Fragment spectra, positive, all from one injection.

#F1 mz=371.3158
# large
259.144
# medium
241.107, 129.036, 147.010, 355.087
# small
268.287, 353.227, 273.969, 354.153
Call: Composition C22H43O4+; not identified further. A better scan would help confirm this. Some main peaks are unassigned, so the spectrum may be mixed. Eluted at 144 s.

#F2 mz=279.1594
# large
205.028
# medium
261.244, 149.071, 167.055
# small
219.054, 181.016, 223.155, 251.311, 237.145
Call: Ion formula probably C16H23O4+. A better scan would help confirm this. Some main peaks are unassigned, so the spectrum may be mixed. Eluted at 146 s.

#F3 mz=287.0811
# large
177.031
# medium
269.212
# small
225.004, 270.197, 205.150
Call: Ranked ion formulas (unconfirmed): C9H21O6P2+ (score 0.08, explains 29%). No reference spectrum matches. Eluted at 148 s.

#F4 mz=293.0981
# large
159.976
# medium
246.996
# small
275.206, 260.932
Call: Composition C10H17N2O8+; not identified further. A better scan would help confirm this. Eluted at 155 s.

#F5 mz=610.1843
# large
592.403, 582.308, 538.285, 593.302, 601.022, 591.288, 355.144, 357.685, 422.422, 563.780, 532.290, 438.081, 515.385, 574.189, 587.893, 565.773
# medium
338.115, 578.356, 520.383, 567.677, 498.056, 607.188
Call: Reads as siloxane background ion. A better scan would help confirm this. Confidence 0.93. Eluted at 156 s.

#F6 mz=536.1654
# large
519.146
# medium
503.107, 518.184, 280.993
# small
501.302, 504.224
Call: Reads as siloxane background ion. A better scan would help confirm this. Confidence 0.93. Eluted at 157 s.

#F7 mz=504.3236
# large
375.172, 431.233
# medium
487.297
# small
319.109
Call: Ion formula probably C29H47NO4P+. Confidence 0.59. Eluted at 159 s.
Structure candidates for C29H43O4P [M+NH4]+, most likely first: 0.29 CC(C)(C)c1cc2c(c(C(C)(C)C)c1)OP(=O)(O)Oc1c(cc(C(C)(C)C)cc1C(C)(C)C)C2; 0.71 not listed
Peak formulas, by exact mass: 319.109 = C17H20O4P+; 375.172 = C21H28O4P+; 431.233 = C25H36O4P+ (loss of C4H11N); 487.297 = C29H44O4P+ (loss of NH3)

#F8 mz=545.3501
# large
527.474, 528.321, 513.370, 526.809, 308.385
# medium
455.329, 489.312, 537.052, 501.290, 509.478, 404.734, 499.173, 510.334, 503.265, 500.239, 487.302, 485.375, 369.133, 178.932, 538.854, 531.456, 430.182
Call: Ion formula probably C31H50N2O4P+. This ion alone may not settle the call. Eluted at 160 s.

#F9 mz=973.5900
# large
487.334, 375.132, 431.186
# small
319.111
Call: Ion formula probably C58H87O8P2+. A better scan would help confirm this. Confidence 0.79. Eluted at 165 s.
Structure candidates for C29H43O4P [2M+H]+, most likely first: 0.30 CC(C)(C)c1cc2c(c(C(C)(C)C)c1)OP(=O)(O)Oc1c(cc(C(C)(C)C)cc1C(C)(C)C)C2; 0.70 not listed
Peak formulas, by exact mass: 431.186 = C27H27O5+

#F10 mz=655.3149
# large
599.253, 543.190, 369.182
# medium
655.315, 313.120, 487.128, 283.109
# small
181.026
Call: Precursor loses C4H8 to 599.253. Ranked ion formulas (unconfirmed): C40H44N2NaO5+ (score 0.51, explains 100%). If right, neutral C40H44N2O5, [M+Na]+. If C40H44N2NaO5+: main product ions: 599.253 C36H36N2NaO5+, 543.190 C32H28N2NaO5+, 487.128 C28H20N2NaO5+, 181.026 C10H6NaO2+. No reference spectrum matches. Eluted at 168 s.

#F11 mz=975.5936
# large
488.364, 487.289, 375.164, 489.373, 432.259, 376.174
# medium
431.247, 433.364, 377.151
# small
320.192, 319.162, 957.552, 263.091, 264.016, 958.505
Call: Ion formula probably C58H87O8P2+. The selected precursor is its M+2 isotope peak. Confidence 0.65. Eluted at 172 s.

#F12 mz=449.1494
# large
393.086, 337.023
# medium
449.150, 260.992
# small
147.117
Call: Precursor loses C4H8 to 393.086. Ranked ion formulas (unconfirmed): C20H25N4O6S+ (score 0.36, explains 85%). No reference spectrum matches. Eluted at 182 s.

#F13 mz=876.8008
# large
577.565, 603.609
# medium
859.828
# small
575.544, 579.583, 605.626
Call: Ion formula probably C55H106NO6+. A better scan would help confirm this. Eluted at 185 s.

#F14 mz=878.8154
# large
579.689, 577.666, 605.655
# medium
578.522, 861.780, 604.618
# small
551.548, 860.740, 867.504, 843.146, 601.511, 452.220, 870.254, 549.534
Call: Ion formula probably C55H108NO6+. Eluted at 186 s.

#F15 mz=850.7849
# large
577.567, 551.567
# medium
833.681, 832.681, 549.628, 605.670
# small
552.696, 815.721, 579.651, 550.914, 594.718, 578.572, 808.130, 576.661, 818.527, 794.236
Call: Ion formula probably C53H104NO6+. A better scan would help confirm this. Eluted at 187 s.

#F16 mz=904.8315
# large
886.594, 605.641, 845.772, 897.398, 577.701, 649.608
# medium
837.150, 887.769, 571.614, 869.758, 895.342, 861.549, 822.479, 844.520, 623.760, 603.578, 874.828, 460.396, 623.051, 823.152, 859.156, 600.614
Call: Ion formula probably C57H110NO6+. Eluted at 188 s.

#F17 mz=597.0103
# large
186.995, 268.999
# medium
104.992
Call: Likely salt cluster ion: C14H21O14Na8+. Confidence 0.94. Eluted at 191 s.

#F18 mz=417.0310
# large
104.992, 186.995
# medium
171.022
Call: Ranked ion formulas (unconfirmed): C12H15N2NaO11P+ (score 0.10, explains 100%); C19H14ClN2O5S+ (score 0.10, explains 100%). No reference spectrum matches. Eluted at 191 s.

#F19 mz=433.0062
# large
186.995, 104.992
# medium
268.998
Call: Likely salt cluster ion: C10H15O10Na6+. Confidence 0.87. Eluted at 192 s.

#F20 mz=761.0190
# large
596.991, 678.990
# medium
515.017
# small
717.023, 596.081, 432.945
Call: Likely salt cluster ion: C18H27O18Na10+. A better scan would help confirm this. Confidence 0.84. Eluted at 193 s.

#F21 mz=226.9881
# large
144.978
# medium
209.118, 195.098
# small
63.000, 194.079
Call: Likely salt cluster ion: C4H7O5Na4+. A better scan would help confirm this. Confidence 0.95. Eluted at 196 s.

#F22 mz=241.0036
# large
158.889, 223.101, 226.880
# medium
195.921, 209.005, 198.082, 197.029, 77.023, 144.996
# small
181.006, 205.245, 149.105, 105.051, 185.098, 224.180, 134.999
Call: Reads as inorganic or metal-containing ion. A better scan would help confirm this. Confidence 0.78. Eluted at 198 s.

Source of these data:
Sample origin: Homo sapiens
Instrument: LTQ Orbitrap Velos
Strain: Calu-3
Method: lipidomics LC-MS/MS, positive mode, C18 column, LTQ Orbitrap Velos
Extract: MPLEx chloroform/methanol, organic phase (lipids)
Treatment: mock infection
Time: 12 h
Material: cultured lung cells, lipid extract
Data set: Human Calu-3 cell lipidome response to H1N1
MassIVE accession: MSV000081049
